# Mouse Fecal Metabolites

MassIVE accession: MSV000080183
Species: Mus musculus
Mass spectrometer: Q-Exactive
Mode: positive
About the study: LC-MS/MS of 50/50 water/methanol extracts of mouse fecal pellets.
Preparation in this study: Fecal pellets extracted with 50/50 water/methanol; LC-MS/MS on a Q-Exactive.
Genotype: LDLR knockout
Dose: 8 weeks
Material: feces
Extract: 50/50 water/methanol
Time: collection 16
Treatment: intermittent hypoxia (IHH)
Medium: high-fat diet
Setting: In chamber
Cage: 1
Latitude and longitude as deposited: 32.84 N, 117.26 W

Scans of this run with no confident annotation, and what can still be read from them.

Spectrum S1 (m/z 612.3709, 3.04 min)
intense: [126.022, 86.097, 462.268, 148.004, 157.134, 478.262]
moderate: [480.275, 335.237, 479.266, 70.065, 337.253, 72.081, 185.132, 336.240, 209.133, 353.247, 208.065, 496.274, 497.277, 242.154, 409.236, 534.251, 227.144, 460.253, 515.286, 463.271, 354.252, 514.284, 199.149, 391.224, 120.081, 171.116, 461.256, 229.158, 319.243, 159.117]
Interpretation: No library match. No formula scored well. Low-mass fragments fit 159.117 C12H15+, 120.081 C8H10N+, 86.097 C5H12N+, 72.081 C4H10N+, 70.065 C4H8N+. Possible markers: 86.097 (leucine or isoleucine immonium), 70.065 (proline immonium).

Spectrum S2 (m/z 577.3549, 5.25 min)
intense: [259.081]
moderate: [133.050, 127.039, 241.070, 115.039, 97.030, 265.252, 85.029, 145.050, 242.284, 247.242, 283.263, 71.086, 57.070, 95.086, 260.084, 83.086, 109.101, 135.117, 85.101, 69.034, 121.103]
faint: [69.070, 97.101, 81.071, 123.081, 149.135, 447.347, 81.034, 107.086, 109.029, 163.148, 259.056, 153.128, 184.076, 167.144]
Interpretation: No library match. No formula scored well. Low-mass fragments fit 167.144 C11H19O+, 163.148 C12H19+, 135.117 C10H15+, 115.039 C5H7O3+, 109.101 C8H13+, 107.086 C8H11+, 97.101 C7H13+, 97.030 C5H5O2+, 95.086 C7H11+, 85.101 C6H13+, 85.029 C4H5O2+, 83.086 C6H11+, 81.071 C6H9+, 71.086 C5H11+, 69.070 C5H9+, 57.070 C4H9+.

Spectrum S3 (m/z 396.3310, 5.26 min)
intense: [89.060 [C4H9O2+], 133.086 [C6H13O3+]]
moderate: [85.028 [C4H5O2+], 85.101 [C6H13+], 71.086 [C5H11+], 379.305 [C20H43O6+ (NH3 lost)], 239.149 [C10H23O6+ (C10H23N lost)], 57.070 [C4H9+], 177.112 [C8H17O4+]]
faint: [109.101 [C8H13+], 81.070 [C6H9+], 380.309, 83.086 [C6H11+], 272.127, 95.086 [C7H11+], 229.216, 90.064, 73.065 [C4H9O+], 60.081, 121.102 [C9H13+], 107.086 [C8H11+], 141.164, 159.117, 69.070, 253.199, 134.091, 99.118, 161.133, 147.119, 240.156, 93.071, 151.099, 185.193, 107.072, 97.102, 195.125]
Interpretation: Tentatively 2-[2-[2-[2-(2-decoxyethoxy)ethoxy]ethoxy]ethoxy]ethanol, CCCCCCCCCCOCCOCCOCCOCCOCCO or a related isomer (C20H42O6, [M+NH4]+). Class: Organooxygen compounds. Confidence 0.52.
Candidates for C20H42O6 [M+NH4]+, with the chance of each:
  2-[2-[2-[2-(2-decoxyethoxy)ethoxy]ethoxy]ethoxy]ethanol, CCCCCCCCCCOCCOCCOCCOCCOCCO (0.41)
  CCCCCCC(C)CCOCCOCCOCCOCCOCCO (0.05)
  other (0.54)

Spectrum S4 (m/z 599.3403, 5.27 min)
intense: [599.339 [C29H52NaO11+ (precursor)]]
moderate: [555.350 [C28H52NaO9+ (CO2 lost)], 485.310, 299.073 [C11H16NaO8+], 556.354, 255.084 [C10H16NaO6+], 185.042 [C6H10NaO5+]]
faint: [323.261, 486.313, 203.053 [C6H12NaO6+], 273.094 [C10H18NaO7+], 213.185 [C13H25O2+], 95.087 [C7H11+], 451.312, 89.061 [C4H9O2+], 300.081, 81.071 [C6H9+], 467.308, 537.356, 69.071 [C5H9+], 167.034 [C8H7O4+], 87.045 [C4H7O2+], 317.090, 67.055 [C5H7+], 71.086 [C5H11+], 155.033 [C7H7O4+], 59.050 [C3H7O+], 109.102 [C8H13+], 555.271, 104.108, 99.045 [C5H7O2+], 121.102 [C9H13+], 57.071 [C4H9+], 447.354, 57.034 [C3H5O+], 209.118 [C12H17O3+]]
Interpretation: Likely formula C29H52O11 ([M+Na]+, ion C29H52NaO11+). This ion alone may not settle the call. Confidence 0.89.

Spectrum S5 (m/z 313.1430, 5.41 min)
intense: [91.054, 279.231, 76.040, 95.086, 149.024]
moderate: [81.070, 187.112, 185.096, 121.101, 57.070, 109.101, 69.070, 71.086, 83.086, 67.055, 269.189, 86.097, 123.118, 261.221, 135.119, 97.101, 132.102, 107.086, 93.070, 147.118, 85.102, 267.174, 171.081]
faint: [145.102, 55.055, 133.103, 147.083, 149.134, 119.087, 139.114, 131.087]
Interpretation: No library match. No formula scored well. Low-mass fragments fit 147.118 C11H15+, 145.102 C11H13+, 121.101 C9H13+, 109.101 C8H13+, 107.086 C8H11+, 97.101 C7H13+, 95.086 C7H11+, 93.070 C7H9+, 91.054 C7H7+, 86.097 C5H12N+, 85.102 C6H13+, 83.086 C6H11+, 81.070 C6H9+, 76.040 C2H6NO2+, 71.086 C5H11+, 69.070 C5H9+, 67.055 C5H7+, 57.070 C4H9+, 55.055 C4H7+. Possible markers: 91.054 (benzyl or tropylium), 86.097 (leucine or isoleucine immonium).

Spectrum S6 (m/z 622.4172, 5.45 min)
intense: [259.081 [C11H15O7+]]
moderate: [127.039 [C6H7O3+], 97.028 [C5H5O2+], 241.070 [C11H13O6+], 85.028 [C4H5O2+], 115.039 [C5H7O3+], 260.084, 133.050 [C5H9O4+]]
faint: [311.294 [C20H39O2+], 145.050 [C6H9O4+], 293.283 [C20H37O+], 69.034 [C4H5O+], 323.255, 81.034 [C5H5O+], 57.070 [C4H9+], 71.086 [C5H11+], 123.081 [C8H11O+], 275.273 [C20H35+], 95.086 [C7H11+], 85.101, 277.091, 109.028, 83.086, 181.050, 99.045, 180.105, 447.346, 81.070, 97.101, 121.103, 109.101, 135.117, 149.135, 125.096, 139.112, 69.070]
Interpretation: Tentative composition C31H60NO11+. This ion alone may not settle the call. Confidence 0.59.

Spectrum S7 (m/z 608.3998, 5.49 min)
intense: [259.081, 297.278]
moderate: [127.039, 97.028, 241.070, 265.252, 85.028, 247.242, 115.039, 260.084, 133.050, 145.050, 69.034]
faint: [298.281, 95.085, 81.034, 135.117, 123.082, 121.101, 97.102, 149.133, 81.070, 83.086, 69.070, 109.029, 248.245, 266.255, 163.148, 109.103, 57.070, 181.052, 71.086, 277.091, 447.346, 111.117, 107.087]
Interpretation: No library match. No formula scored well. Low-mass fragments fit 149.133 C11H17+, 135.117 C10H15+, 121.101 C9H13+, 115.039 C5H7O3+, 97.102 C7H13+, 95.085 C7H11+, 85.028 C4H5O2+, 83.086 C6H11+, 81.070 C6H9+, 69.070 C5H9+.
